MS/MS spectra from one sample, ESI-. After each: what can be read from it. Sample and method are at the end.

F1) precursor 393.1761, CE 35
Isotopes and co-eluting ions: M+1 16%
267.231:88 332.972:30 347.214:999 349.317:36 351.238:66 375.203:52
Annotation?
Ion formula probably C17H29O10-. This scan alone may not settle the call. Some main peaks are unassigned, so the spectrum may be mixed. RT = 31.3 min

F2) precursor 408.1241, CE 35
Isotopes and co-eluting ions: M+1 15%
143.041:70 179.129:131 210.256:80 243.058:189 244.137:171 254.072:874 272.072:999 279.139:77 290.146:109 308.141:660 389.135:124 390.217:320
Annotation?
Formula candidates: C18H22N3O6S-, score 0.13. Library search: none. RT = 31.5 min

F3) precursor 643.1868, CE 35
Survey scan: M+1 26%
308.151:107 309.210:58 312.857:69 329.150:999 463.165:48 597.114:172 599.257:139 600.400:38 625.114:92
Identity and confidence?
Formula candidates: C20H39N2O19S-, score 0.25; C41H27N2O6-, score 0.15. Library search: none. RT = 31.1 min

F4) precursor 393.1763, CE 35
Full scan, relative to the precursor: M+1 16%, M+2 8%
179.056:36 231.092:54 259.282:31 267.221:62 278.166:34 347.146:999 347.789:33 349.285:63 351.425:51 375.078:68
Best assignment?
Ion formula probably C17H29O10-. This scan alone may not settle the call. Some main peaks are unassigned, so the spectrum may be mixed. RT = 31.3 min

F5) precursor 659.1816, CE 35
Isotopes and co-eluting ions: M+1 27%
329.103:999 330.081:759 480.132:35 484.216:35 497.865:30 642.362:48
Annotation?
Formula candidates: C22H36N4O17P-, score 0.14. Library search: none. RT = 31.0 min

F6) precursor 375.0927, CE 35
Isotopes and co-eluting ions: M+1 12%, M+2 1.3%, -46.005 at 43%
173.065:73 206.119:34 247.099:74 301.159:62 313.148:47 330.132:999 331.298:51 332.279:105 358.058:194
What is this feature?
Ion formula probably C15H19O11-. This scan alone may not settle the call. Some main peaks are unassigned, so the spectrum may be mixed. RT = 30.9 min

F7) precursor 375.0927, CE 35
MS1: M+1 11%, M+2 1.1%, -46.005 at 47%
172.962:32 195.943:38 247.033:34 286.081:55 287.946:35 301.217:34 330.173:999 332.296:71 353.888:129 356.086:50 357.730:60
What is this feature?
Ion formula probably C15H19O11-. This scan alone may not settle the call. Some main peaks are unassigned, so the spectrum may be mixed. RT = 31.0 min

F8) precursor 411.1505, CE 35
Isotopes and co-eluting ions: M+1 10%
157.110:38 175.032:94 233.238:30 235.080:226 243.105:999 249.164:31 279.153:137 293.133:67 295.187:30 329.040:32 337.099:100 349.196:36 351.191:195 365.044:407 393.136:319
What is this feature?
Ion formula probably C16H27O12-. Another ion of the same compound would help confirm this. RT = 31.3 min

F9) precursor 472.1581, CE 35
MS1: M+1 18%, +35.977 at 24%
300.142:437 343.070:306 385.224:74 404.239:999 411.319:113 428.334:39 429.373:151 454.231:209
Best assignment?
Ion formula probably C20H22N7O7-. Some main peaks are unassigned, so the spectrum may be mixed. RT = 31.9 min

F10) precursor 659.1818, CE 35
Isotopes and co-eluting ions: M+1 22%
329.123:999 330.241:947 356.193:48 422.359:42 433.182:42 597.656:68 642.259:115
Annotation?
Formula candidates: C23H40N4O12PS2-, score 0.16. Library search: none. RT = 31.0 min

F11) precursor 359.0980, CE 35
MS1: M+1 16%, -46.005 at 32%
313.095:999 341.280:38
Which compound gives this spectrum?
Ion formula probably C15H19O10-. RT = 31.2 min

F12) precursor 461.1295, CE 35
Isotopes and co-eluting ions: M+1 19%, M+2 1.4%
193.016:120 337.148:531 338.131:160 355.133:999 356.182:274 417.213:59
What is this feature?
Formula: undetermined. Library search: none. RT = 31.2 min

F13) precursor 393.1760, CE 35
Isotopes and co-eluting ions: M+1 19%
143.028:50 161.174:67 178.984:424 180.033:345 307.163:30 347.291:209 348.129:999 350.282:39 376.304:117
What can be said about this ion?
Ion formula probably C17H29O10-. This scan alone may not settle the call. Some main peaks are unassigned, so the spectrum may be mixed. RT = 31.9 min

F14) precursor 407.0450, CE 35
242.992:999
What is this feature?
Formula candidates: C18H15O9S-, score 0.08. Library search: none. RT = 31.7 min

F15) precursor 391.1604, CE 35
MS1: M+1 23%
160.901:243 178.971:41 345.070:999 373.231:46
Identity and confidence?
Ion formula probably C17H27O10-. This scan alone may not settle the call. Some main peaks are unassigned, so the spectrum may be mixed. RT = 31.9 min

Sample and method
Listed for the study as a whole: Petroselinum crispum, blank sample
Acquired on: LTQ-FT (Thermo Fisher Scientific)
This injection: treatment: cultivation shelf grown, 34S labeled; organism: Petroselinum crispum; cultivar: Paramount; tissue: root
Study: LC-MS analysis of parsley
